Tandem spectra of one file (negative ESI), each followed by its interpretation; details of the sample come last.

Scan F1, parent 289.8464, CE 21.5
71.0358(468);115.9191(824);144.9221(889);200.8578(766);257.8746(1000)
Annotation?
Reads as inorganic or metal-containing ion. Observed at 2326 s.

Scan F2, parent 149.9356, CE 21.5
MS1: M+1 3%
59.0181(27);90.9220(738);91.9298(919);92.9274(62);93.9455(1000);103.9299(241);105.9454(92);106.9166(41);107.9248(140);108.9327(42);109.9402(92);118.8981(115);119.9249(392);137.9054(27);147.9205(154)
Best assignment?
Reads as inorganic or metal-containing ion. Observed at 2327 s.

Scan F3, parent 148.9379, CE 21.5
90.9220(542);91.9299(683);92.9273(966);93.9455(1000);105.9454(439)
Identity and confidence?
Reads as inorganic or metal-containing ion. The spectrum may be mixed. Observed at 2327 s.

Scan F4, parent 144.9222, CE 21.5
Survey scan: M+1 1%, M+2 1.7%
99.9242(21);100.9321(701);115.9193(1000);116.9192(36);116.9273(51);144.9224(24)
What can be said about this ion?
Reads as inorganic or metal-containing ion. Observed at 2327 s.

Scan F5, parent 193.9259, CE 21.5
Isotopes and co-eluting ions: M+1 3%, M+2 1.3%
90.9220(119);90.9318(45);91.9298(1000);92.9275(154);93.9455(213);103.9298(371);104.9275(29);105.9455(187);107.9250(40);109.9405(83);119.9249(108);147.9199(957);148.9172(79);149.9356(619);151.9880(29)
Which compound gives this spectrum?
Reads as inorganic or metal-containing ion. Observed at 2327 s.

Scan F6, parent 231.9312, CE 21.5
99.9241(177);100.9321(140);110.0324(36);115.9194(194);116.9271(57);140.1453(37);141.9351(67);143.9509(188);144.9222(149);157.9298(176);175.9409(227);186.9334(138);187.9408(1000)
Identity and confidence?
Reads as inorganic or metal-containing ion. Observed at 2327 s.

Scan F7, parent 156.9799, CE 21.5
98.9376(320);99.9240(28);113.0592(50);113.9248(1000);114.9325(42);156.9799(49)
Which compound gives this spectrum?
Reads as inorganic or metal-containing ion. Observed at 2328 s.

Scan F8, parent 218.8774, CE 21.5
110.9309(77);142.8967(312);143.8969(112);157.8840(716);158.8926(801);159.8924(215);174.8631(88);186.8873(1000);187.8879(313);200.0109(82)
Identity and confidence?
Reads as inorganic or metal-containing ion. Observed at 2328 s.

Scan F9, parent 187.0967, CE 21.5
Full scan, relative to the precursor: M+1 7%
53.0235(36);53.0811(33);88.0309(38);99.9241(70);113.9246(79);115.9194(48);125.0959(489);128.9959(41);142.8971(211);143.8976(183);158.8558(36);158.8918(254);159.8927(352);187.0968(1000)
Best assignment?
Reads as inorganic or metal-containing ion. A better scan would help confirm this. Observed at 2328 s.

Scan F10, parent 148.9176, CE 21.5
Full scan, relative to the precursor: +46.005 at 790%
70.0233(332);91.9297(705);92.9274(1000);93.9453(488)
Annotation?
Reads as inorganic or metal-containing ion. A better scan would help confirm this. Observed at 2328 s.

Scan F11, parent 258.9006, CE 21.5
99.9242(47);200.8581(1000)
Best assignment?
Reads as inorganic or metal-containing ion. A better scan would help confirm this. Observed at 2329 s.

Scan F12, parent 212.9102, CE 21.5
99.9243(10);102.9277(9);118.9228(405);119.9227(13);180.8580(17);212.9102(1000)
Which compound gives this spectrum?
Reads as inorganic or metal-containing ion. Observed at 2329 s.

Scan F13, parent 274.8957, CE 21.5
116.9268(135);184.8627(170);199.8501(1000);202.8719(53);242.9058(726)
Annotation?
Reads as inorganic or metal-containing ion. Observed at 2329 s.

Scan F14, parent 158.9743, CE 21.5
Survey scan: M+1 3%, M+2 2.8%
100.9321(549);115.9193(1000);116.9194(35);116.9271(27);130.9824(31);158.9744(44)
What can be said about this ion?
Reads as inorganic or metal-containing ion. Observed at 2329 s.

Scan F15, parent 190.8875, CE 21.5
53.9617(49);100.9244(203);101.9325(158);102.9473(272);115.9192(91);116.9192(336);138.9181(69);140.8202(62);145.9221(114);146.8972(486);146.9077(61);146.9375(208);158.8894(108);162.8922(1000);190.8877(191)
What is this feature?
Reads as inorganic or metal-containing ion. The spectrum may be mixed. Observed at 2329 s.

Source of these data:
Source: Solanum lycopersicum
MS platform: Thermo Q Exactive Plus Orbitrap
Strain: Moneymaker
Extract: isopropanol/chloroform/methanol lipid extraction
Method: C30 reversed phase, negative mode
Treatment: hypoxia (48 h waterlogging)
Material: roots
Sample: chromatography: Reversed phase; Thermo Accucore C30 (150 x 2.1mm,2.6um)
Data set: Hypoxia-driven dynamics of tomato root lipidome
